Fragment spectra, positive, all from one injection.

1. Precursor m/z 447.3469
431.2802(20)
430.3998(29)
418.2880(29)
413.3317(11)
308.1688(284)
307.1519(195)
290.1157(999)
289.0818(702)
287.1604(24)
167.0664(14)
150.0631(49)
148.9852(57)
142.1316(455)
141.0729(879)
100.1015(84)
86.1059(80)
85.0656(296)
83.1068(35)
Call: Ion formula probably C28H47O4+. Some main peaks are unassigned, so the spectrum may be mixed. RT = 1397 s

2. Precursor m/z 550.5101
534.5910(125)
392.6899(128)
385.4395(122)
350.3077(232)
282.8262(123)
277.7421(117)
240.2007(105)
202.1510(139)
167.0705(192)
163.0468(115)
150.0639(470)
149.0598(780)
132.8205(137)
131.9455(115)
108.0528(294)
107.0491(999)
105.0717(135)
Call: The ion is C35H66NO3+. What was isolated is the M+2 isotope of that ion. RT = 1401 s

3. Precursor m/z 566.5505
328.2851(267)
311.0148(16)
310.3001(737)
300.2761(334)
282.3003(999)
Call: Ion formula probably C36H72NO3+. A better scan would help confirm this. Some main peaks are unassigned, so the spectrum may be mixed. RT = 1403 s

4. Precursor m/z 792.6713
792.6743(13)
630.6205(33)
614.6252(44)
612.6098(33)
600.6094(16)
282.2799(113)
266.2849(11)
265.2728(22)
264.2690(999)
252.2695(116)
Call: Likely the lipid HexCer 42:2;O2 (C48H91NO8, [M+H-H2O]+). RT = 1403 s.
Fragment ions: 792.6743 = C48H90NO7+ (precursor); 614.6252 = C42H80NO+; 282.2799 = C18H36NO+; 264.2690 = C18H34N+; 252.2695 = C17H34N+

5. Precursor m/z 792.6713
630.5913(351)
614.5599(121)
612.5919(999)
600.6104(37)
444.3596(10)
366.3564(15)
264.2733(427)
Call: Likely the lipid HexCer 42:2;O2 (C48H91NO8, [M+H-H2O]+). RT = 1404 s.
Fragment ions: 612.5919 = C38H78NO4+

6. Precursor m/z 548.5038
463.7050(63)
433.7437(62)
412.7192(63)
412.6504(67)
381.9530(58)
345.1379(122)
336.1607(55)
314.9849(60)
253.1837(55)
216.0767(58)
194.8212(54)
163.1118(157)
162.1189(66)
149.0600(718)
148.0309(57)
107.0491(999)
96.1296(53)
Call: [M+NH4]+ of C35H62O3; probably Irganox 1076, CCCCCCCCCCCCCCCCCCOC(=O)CCc1cc(C(C)(C)C)c(O)c(C(C)(C)C)c1 or a near isomer. A better scan would help confirm this. RT = 1408 s.
Fragment ions: 163.1118 = C11H15O+; 149.0600 = C9H9O2+; 107.0491 = C7H7O+
Ranked candidates for C35H62O3 [M+NH4]+: 0.78 Irganox 1076, CCCCCCCCCCCCCCCCCCOC(=O)CCc1cc(C(C)(C)C)c(O)c(C(C)(C)C)c1; 0.22 not listed

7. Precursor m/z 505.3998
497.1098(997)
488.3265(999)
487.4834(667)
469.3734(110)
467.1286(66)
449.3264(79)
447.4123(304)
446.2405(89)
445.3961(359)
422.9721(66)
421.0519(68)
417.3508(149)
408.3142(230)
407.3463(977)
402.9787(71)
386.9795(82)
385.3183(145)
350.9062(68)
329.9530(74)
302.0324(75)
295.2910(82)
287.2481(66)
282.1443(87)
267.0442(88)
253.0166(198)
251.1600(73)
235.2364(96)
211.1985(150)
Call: Ion formula probably C30H53N2O4+. A better scan would help confirm this. RT = 1413 s

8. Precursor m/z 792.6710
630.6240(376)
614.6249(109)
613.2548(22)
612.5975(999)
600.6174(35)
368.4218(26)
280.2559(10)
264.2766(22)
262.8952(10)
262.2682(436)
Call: Ion formula probably C48H90NO7+. RT = 1415 s

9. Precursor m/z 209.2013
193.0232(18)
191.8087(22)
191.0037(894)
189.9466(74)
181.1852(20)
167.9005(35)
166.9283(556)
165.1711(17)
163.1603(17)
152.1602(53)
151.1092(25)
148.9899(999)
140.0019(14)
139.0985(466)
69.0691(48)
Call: The ion is C13H25N2+. A better scan would help confirm this. Some main peaks are unassigned, so the spectrum may be mixed. RT = 1429 s

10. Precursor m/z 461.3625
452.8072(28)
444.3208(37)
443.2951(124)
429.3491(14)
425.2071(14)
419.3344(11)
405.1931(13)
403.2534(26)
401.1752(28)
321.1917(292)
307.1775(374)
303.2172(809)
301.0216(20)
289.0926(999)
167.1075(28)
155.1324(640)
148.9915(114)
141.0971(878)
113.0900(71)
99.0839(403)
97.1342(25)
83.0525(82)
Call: The ion is C29H49O4+. A better scan would help confirm this. Some main peaks are unassigned, so the spectrum may be mixed. RT = 1430 s

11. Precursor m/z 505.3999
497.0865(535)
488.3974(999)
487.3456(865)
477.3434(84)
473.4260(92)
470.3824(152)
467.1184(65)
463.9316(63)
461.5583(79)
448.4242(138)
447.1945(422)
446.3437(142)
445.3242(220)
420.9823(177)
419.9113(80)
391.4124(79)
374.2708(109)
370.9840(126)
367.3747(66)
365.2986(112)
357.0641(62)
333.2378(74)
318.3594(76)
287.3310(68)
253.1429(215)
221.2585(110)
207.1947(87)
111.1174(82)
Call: Ion formula probably C30H53N2O4+. RT = 1432 s

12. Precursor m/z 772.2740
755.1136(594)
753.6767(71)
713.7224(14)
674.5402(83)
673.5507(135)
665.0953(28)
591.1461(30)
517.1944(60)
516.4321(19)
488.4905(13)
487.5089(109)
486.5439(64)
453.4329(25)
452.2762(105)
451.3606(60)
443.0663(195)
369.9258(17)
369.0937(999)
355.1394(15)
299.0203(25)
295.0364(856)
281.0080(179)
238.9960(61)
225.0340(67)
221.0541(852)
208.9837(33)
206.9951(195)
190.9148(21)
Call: Likely siloxane background ion. A better scan would help confirm this. RT = 1433 s

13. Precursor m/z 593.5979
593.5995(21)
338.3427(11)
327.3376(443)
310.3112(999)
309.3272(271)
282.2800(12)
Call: [M+H]+ of C38H76N2O2; probably CCCCCCCCCCCCCCCCCC(=O)NCCNC(=O)CCCCCCCCCCCCCCCCC or a near isomer. Likely class: Fatty Acyls. RT = 1435 s.
Fragment ions: 593.5995 = C38H77N2O2+ (precursor); 327.3376 = C20H43N2O+; 310.3112 = C20H40NO+; 309.3272 = C20H41N2+
Ranked candidates for C38H76N2O2 [M+H]+: 0.75 CCCCCCCCCCCCCCCCCC(=O)NCCNC(=O)CCCCCCCCCCCCCCCCC; 0.25 not listed

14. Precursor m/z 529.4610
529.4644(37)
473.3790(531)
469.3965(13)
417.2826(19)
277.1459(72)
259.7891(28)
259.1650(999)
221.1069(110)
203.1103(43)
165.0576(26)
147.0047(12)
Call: The ion is C35H61O3+. A better scan would help confirm this. Some main peaks are unassigned, so the spectrum may be mixed. RT = 1437 s

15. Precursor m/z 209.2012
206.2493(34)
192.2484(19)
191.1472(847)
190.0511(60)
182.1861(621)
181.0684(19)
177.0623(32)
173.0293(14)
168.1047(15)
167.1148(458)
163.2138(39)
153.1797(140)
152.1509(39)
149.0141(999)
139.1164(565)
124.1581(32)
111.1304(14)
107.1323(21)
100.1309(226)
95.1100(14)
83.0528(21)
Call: The ion is C13H25N2+. A better scan would help confirm this. Some main peaks are unassigned, so the spectrum may be mixed. RT = 1440 s

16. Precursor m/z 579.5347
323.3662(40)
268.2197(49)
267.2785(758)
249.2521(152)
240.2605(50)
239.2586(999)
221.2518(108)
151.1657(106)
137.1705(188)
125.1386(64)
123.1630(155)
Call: The ion is C37H71O4+. A better scan would help confirm this. RT = 1445 s

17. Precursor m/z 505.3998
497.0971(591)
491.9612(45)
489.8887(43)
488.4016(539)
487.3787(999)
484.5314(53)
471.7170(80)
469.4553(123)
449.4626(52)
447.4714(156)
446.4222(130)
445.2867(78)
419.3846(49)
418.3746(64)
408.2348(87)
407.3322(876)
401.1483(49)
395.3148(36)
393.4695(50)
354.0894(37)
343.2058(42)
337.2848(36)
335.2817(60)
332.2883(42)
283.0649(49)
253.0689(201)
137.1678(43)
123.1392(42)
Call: Ion formula probably C30H53N2O4+. A better scan would help confirm this. RT = 1455 s

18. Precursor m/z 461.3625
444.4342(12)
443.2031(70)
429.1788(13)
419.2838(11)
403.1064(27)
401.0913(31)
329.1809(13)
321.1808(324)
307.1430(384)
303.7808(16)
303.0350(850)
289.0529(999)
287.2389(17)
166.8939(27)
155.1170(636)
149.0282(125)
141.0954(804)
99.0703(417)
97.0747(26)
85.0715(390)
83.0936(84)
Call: The ion is C29H49O4+. A better scan would help confirm this. Some main peaks are unassigned, so the spectrum may be mixed. RT = 1458 s

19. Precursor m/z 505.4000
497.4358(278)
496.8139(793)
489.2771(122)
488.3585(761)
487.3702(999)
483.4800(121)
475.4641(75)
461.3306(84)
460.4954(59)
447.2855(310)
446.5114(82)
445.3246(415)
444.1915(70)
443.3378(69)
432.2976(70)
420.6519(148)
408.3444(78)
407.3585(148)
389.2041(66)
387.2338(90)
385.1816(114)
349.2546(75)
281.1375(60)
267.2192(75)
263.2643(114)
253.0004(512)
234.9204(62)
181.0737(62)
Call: Ion formula probably C30H53N2O4+. A better scan would help confirm this. RT = 1464 s

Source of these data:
Source: Homo sapiens
Mass spectrometer: LTQ Velos ETD
Sample: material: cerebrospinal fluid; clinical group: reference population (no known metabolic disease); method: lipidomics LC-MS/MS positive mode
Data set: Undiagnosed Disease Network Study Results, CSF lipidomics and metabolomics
